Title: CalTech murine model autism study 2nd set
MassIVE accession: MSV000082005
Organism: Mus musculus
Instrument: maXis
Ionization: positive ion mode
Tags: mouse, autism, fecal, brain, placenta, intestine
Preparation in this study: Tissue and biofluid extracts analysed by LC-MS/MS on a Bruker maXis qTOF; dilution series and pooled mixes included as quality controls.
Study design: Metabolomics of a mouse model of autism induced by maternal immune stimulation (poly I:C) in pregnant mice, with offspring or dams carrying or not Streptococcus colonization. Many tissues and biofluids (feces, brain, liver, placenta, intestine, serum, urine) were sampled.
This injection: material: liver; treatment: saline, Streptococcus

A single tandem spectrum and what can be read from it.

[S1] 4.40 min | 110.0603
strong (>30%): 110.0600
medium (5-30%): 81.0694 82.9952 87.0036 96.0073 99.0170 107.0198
Ion formula probably C6H8NO+. This spectrum alone may not be enough to confirm it.
